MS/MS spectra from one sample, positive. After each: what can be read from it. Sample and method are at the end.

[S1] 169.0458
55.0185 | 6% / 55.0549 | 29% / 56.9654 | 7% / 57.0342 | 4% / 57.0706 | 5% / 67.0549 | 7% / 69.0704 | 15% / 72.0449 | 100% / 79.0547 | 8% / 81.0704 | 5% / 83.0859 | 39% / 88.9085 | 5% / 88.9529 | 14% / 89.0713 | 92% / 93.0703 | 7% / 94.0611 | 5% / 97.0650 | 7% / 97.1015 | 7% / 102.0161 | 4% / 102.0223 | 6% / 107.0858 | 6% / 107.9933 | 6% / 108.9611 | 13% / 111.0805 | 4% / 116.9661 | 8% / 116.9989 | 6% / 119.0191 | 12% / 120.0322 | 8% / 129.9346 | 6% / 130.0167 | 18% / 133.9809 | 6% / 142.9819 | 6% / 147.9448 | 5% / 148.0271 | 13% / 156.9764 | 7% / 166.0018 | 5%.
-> Reads as magnesium adduct ion (MgC5H9N2O3+). This scan alone may not settle the call. Estimated probability 0.83. Retention time: 33 s.

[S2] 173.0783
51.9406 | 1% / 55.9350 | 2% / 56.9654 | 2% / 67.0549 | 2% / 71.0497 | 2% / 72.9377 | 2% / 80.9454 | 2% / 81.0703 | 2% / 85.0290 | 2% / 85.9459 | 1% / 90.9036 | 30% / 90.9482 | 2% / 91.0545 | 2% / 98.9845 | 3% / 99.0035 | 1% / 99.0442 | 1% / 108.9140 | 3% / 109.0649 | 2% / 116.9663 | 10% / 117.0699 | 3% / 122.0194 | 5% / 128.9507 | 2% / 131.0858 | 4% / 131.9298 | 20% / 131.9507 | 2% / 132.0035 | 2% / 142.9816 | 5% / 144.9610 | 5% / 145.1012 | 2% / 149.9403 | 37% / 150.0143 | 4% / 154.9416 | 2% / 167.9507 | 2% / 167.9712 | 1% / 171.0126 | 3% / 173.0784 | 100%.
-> Likely inorganic or metal-containing ion. This scan alone may not settle the call. Estimated probability 0.78. Retention time: 34 s.

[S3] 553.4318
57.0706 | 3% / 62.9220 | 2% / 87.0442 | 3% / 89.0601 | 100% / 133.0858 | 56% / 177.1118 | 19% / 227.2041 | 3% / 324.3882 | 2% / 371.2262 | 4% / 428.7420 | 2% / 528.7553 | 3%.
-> C29H61O9+; most likely C29H60O9 as [M+H]+. No structure assigned. Estimated probability 0.82. Retention time: 33 s.
Assigned peaks: 89.0601 C4H9O2+
Structure candidates for C29H60O9 [M+H]+, most likely first: CCCCCCCCCCCC(C)OCCOCCOCCOCCOCCOCCOCCOCCO, p=14%; CCCCCCCCCCCCCOCCOCCOCCOCCOCCOCCOCCOCCO, p=11%; other, p=75%

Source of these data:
Acquired on: q-exactive plus
Run type: pooled QC
Data set: chronic-stage Chagas disease - inner vs outer left ventricle (mouse)
Tags: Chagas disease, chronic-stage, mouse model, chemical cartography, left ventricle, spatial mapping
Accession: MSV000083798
